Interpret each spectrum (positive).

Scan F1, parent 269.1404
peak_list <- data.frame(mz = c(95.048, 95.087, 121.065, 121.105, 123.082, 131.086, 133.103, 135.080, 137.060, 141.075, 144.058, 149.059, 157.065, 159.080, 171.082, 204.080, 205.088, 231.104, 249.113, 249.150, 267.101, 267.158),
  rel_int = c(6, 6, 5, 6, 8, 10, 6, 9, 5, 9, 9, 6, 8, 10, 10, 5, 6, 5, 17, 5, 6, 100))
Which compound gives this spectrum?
Tentative composition C14H21O5+. This scan alone may not settle the call. Much of the strong signal is not assigned to this ion. Retention 192 s.

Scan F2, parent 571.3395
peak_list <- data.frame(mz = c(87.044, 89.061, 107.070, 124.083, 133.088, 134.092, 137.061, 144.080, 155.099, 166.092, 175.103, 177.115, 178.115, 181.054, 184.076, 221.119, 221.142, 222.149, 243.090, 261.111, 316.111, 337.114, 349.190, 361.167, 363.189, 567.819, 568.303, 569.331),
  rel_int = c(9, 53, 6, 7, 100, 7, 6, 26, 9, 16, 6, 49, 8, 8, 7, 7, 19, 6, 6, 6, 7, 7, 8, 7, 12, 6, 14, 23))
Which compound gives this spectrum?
Low-mass fragments fit 107.070 C4H11O3+, 89.061 C4H9O2+, 87.044 C4H7O2+. Possible markers: 89.061 (polyethylene glycol unit). Retention 242 s.

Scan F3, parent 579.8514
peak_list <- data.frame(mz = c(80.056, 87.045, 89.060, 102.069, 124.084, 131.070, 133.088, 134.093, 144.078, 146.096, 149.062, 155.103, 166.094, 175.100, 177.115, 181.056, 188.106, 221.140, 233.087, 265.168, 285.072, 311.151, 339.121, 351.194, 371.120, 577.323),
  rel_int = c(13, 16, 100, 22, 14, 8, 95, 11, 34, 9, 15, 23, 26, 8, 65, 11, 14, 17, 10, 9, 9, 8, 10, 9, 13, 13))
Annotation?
Low-mass fragments fit 89.060 C4H9O2+, 87.045 C4H7O2+. Possible markers: 89.060 (polyethylene glycol unit). Retention 242 s.

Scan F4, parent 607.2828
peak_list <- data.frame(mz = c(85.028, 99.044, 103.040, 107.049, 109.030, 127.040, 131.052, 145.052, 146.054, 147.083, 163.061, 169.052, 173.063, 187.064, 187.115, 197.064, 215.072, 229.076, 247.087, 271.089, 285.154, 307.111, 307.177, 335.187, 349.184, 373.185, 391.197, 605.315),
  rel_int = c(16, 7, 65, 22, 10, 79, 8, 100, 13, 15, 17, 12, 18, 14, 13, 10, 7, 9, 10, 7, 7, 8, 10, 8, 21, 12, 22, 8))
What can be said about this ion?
C31H43O12+; most likely C31H42O12 as [M+H]+. No structure assigned. This scan alone may not settle the call. (p = 0.71). Retention 261 s.
Peak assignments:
- m/z 85.028 C4H5O2+
- m/z 99.044 C5H7O2+
- m/z 103.040 C4H7O3+
- m/z 107.049 C7H7O+
- m/z 109.030 C6H5O2+
- m/z 127.040 C6H7O3+
- m/z 163.061 C6H11O5+
- m/z 197.064 C6H13O7+
- m/z 215.072 C13H11O3+
- m/z 285.154 C11H25O8+
- m/z 307.111 C23H15O+
- m/z 307.177 C14H27O7+
- m/z 335.187 C19H27O5+
- m/z 373.185 C18H29O8+
- m/z 391.197 C18H31O9+

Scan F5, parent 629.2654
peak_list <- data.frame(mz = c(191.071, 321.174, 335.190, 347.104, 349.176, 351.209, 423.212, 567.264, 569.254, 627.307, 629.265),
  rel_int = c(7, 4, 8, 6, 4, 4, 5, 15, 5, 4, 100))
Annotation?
C31H42NaO12+; most likely C31H42O12 as [M+Na]+. No structure assigned. This ion alone may not settle the call. (p = 0.71). Retention 262 s.
Peak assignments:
- m/z 191.071 C11H11O3+
- m/z 321.174 C18H25O5+
- m/z 335.190 C19H27O5+
- m/z 349.176 C21H26NaO3+
- m/z 423.212 C24H32NaO5+
- m/z 567.264 C30H40NaO9+
- m/z 629.265 C31H42NaO12+ precursor

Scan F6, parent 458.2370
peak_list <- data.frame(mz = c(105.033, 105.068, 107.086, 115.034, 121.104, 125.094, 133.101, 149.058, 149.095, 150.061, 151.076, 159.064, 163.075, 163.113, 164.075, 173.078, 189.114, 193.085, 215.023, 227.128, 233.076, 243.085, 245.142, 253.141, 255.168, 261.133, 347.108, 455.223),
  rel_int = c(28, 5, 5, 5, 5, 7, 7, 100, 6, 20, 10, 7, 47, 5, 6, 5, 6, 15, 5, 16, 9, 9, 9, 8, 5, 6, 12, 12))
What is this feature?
C22H36NO9+; most likely C22H32O9 as [M+NH4]+. No structure assigned. This ion alone may not settle the call. (p = 0.83). Retention 322 s.
Peak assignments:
- m/z 105.033 C7H5O+
- m/z 105.068 C8H9+
- m/z 107.086 C8H11+
- m/z 133.101 C10H13+
- m/z 149.058 C9H9O2+
- m/z 149.095 C10H13O+
- m/z 151.076 C9H11O2+
- m/z 159.064 C7H11O4+
- m/z 163.075 C10H11O2+
- m/z 163.113 C11H15O+
- m/z 189.114 C9H17O4+
- m/z 193.085 C11H13O3+
- m/z 227.128 C12H19O4+
- m/z 243.085 C11H15O6+
- m/z 253.141 C14H21O4+
- m/z 261.133 C12H21O6+

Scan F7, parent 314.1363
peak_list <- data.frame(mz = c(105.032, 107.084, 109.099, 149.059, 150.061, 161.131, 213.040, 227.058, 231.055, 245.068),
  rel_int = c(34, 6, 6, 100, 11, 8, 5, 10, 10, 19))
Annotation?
Tentative composition C18H20NO4+. This scan alone may not settle the call. (p = 0.80). Retention 339 s.
Peak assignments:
- m/z 105.032 C7H5O+
- m/z 107.084 C8H11+
- m/z 149.059 C9H9O2+
- m/z 161.131 C12H17+

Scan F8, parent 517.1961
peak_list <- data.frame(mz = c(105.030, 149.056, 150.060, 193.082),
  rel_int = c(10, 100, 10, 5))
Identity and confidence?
Formula candidates: C25H35NaO8P+, score 0.10. Retention 386 s.

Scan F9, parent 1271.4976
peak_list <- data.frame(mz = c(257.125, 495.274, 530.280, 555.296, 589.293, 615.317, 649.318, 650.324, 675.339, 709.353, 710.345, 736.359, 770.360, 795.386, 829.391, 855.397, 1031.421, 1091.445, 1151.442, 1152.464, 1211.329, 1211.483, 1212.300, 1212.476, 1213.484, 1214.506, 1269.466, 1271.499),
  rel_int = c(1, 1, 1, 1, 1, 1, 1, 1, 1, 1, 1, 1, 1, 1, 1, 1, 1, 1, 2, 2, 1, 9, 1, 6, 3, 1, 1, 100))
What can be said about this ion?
Neutral losses: C2H4O2 to 1211.483, C6H12O6 to 1091.445. Retention 389 s.

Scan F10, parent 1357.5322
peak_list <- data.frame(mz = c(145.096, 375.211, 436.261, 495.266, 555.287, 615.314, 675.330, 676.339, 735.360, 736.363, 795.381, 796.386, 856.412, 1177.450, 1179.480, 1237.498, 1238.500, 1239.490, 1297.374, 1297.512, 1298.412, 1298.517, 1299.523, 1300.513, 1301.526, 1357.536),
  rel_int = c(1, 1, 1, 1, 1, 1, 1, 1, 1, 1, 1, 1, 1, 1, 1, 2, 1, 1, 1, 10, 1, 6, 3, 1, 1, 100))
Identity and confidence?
Neutral losses: C2H4O2 to 1297.512. Low-mass fragments fit 145.096 C6H13N2O2+. Retention 390 s.

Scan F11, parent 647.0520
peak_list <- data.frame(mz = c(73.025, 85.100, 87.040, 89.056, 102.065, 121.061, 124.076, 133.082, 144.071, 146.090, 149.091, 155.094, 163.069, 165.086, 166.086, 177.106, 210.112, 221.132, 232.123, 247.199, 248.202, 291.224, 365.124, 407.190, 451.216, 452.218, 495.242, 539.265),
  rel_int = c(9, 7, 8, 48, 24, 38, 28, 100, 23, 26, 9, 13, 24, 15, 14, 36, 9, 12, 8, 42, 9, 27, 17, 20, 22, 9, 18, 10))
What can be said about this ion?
Low-mass fragments fit 102.065 C3H8N3O+, 85.100 C6H13+. Retention 411 s.

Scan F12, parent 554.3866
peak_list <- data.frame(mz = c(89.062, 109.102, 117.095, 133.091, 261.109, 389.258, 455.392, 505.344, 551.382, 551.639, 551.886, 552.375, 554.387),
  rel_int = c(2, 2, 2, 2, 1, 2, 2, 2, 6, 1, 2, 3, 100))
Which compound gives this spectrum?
Low-mass fragments fit 109.102 C8H13+, 89.062 C4H9O2+. Possible markers: 89.062 (polyethylene glycol unit). Retention 474 s.

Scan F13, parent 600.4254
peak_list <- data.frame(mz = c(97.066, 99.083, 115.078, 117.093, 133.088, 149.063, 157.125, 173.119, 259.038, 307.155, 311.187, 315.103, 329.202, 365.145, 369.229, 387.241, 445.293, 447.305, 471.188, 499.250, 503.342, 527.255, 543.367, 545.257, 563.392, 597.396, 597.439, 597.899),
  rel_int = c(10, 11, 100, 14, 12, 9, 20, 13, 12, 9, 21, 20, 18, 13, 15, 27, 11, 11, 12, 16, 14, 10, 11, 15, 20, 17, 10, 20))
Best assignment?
Tentative composition C36H58NO6+. Much of the strong signal is not assigned to this ion. Retention 510 s.

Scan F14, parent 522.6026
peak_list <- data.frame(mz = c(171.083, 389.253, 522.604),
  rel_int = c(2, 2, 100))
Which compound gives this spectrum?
Tentative composition C36H76N+. This scan alone may not settle the call. Retention 581 s.

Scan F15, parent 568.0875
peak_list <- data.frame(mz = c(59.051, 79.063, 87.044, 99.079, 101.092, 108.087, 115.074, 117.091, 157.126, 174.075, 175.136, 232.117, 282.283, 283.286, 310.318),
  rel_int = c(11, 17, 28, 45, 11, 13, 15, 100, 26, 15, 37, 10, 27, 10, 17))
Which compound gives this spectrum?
Low-mass fragments fit 87.044 C4H7O2+, 59.051 C3H7O+. Retention 608 s.

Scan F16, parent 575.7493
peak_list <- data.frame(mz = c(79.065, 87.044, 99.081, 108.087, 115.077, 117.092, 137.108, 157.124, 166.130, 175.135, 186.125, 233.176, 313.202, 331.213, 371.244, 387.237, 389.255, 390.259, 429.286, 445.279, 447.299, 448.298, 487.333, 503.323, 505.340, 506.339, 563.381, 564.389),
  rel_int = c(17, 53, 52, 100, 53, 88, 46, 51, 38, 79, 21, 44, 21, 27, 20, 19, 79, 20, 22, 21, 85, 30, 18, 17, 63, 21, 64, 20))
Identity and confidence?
Low-mass fragments fit 157.124 C9H17O2+, 87.044 C4H7O2+. Retention 613 s.

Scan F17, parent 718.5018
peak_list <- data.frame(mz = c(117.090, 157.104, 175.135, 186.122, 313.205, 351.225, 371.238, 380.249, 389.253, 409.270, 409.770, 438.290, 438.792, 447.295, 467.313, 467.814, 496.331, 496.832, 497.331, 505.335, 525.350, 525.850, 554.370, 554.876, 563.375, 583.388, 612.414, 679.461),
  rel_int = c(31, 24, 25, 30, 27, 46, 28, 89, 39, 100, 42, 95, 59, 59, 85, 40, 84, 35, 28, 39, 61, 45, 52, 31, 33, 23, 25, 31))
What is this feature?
Formula candidates: C38H73NO9P+, score 0.19. Retention 724 s.

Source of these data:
Sample origin: Homo sapiens
Instrument: maXis
Study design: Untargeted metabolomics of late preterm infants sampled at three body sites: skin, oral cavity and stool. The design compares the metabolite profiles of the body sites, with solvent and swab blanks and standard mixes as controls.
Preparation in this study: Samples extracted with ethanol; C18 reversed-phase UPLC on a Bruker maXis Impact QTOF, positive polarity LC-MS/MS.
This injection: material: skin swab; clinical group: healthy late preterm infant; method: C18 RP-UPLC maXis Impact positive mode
